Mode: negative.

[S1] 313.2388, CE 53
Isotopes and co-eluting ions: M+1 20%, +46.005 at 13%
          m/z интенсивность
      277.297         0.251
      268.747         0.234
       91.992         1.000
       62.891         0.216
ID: Tentative composition C18H33O4-. Some main peaks are unassigned, so the spectrum may be mixed. Retention 1.0 min.

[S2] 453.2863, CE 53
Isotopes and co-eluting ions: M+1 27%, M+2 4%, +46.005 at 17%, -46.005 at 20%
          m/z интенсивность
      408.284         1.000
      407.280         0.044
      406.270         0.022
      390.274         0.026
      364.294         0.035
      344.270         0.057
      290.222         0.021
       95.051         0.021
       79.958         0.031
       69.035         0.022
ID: Tentative composition C25H41O7-. Retention 1.0 min.

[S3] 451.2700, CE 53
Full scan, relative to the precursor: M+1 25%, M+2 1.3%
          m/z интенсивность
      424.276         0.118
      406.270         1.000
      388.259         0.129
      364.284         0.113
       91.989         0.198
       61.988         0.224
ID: Tentative composition C25H39O7-. Retention 1.2 min.

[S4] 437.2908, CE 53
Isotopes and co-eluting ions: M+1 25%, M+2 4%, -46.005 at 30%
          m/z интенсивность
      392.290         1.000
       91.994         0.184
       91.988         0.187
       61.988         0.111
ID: Composition C25H41O6-; not identified further. This scan alone may not settle the call. Retention 1.3 min.

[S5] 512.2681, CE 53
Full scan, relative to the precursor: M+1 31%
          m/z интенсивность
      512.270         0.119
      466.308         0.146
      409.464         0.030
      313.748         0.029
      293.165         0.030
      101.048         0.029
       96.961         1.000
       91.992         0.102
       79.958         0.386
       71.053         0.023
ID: C26H42NO7S-; most likely C26H43NO7S as [M-H]-. No structure assigned. Class: Steroids and steroid derivatives. This scan alone may not settle the call. (p = 0.93). Retention 1.5 min.
Ranked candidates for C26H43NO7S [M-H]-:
CC(C=CC(=O)NCCS(=O)(=O)O)C1CCC2C3C(O)C(O)C4CC(O)CCC4(C)C3CCC12C (8%)
CC(CCC(=O)NCCS(=O)(=O)O)C1CCC2C3C(O)C=C4CC(O)CCC4(C)C3CC(O)C12C (in silico) (4%)
not listed (88%)
Fragment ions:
m/z 96.961 HO4S-
m/z 512.270 C26H42NO7S- precursor

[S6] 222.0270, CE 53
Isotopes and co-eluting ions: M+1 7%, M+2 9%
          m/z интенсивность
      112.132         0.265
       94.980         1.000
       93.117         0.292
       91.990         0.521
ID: C7H12NO3S2-; most likely C7H13NO3S2 as [M-H]-. No structure assigned. Class: Carboxylic acids and derivatives. This scan alone may not settle the call. (p = 0.78). Retention 1.5 min.
Ranked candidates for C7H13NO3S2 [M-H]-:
2-acetamido-3-(methylsulfanylmethylsulfanyl)propanoic acid, CSCSCC(NC(C)=O)C(=O)O (39%)
CCSSCC(NC(C)=O)C(=O)O (in silico) (3%)
not listed (58%)
Fragment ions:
m/z 94.980 CH3O3S-

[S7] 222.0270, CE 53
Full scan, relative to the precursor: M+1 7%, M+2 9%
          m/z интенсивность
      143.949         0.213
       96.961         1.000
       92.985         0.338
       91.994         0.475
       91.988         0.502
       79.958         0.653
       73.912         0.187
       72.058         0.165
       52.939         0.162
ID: Reads as inorganic or metal-containing ion. (p = 0.80). Retention 1.5 min.

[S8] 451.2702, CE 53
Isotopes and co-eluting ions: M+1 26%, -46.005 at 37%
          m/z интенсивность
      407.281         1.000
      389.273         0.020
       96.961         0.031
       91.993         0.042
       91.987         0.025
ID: Tentative composition C25H39O7-. Class: Steroids and steroid derivatives. This ion alone may not settle the call. (p = 0.84). Retention 1.5 min.
Fragment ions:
m/z 407.281 C24H39O5- (CO2 lost)

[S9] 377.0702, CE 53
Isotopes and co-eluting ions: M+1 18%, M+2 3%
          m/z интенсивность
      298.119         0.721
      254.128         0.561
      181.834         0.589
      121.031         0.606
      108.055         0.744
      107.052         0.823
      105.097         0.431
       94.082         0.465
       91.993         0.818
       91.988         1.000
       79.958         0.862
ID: Composition C18H17O7S-; not identified further. This scan alone may not settle the call. Some main peaks are unassigned, so the spectrum may be mixed. Retention 1.6 min.

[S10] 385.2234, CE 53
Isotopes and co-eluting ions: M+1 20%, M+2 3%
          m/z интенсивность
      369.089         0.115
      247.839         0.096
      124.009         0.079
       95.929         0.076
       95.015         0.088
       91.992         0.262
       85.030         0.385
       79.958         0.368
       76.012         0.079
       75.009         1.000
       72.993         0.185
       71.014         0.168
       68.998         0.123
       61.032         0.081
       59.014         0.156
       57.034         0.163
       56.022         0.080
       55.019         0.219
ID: Tentative composition C20H33O7-. (p = 0.67). Retention 1.6 min.
Fragment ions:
m/z 55.019 C3H3O-
m/z 57.034 C3H5O-
m/z 59.014 C2H3O2-
m/z 68.998 C3HO2-
m/z 71.014 C3H3O2-
m/z 72.993 C2HO3-
m/z 75.009 C2H3O3-
m/z 85.030 C4H5O2-
m/z 95.015 C5H3O2-

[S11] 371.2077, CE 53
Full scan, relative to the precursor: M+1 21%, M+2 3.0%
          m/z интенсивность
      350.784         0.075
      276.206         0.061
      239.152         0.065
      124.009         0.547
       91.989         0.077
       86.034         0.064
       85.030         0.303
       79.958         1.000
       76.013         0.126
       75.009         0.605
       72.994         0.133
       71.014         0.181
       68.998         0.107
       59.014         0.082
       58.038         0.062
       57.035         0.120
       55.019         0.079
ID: Tentative composition C19H31O7-. This scan alone may not settle the call. Some main peaks are unassigned, so the spectrum may be mixed. Retention 1.6 min.

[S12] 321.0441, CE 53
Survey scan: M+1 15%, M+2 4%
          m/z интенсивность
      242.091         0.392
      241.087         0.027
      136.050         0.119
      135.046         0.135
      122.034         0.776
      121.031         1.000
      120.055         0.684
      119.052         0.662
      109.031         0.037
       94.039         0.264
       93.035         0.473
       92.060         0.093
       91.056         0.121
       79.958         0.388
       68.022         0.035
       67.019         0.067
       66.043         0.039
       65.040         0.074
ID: C15H13O6S-; most likely C15H14O6S as [M-H]-. No structure assigned. Some main peaks are unassigned, so the spectrum may be mixed. Retention 1.7 min.

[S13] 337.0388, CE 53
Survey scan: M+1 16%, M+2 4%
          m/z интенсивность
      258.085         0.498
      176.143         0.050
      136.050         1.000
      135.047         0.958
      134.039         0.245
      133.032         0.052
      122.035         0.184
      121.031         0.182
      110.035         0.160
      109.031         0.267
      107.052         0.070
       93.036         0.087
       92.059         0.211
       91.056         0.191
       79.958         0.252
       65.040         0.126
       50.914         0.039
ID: Composition C15H13O7S-; not identified further. This scan alone may not settle the call. Some main peaks are unassigned, so the spectrum may be mixed. Retention 1.7 min.

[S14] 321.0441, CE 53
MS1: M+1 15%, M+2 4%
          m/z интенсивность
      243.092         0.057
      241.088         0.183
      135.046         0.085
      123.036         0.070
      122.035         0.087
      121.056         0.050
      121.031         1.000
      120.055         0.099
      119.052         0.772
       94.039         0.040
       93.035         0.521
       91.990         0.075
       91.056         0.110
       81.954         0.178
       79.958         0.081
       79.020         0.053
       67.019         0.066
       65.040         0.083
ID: Composition C15H13O6S-; not identified further. Retention 1.7 min.

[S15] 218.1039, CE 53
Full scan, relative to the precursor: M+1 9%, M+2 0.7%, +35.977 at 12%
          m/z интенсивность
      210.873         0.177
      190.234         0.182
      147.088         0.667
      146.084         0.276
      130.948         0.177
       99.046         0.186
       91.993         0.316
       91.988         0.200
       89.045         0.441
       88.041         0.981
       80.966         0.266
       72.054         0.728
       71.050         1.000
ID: Tentative composition C9H16NO5-. This scan alone may not settle the call. Some main peaks are unassigned, so the spectrum may be mixed. Retention 1.7 min.

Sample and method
Acquired on: Thermo Q Exactive Orbitrap
Sample: run type: pooled QC; sample source: Quality Control; chromatography: HILIC; Merck SeQuant ZIC-HILIC (150 x 2.1 mm, 5 µm); material: Duodenum; treatment group: Quality Control
Study: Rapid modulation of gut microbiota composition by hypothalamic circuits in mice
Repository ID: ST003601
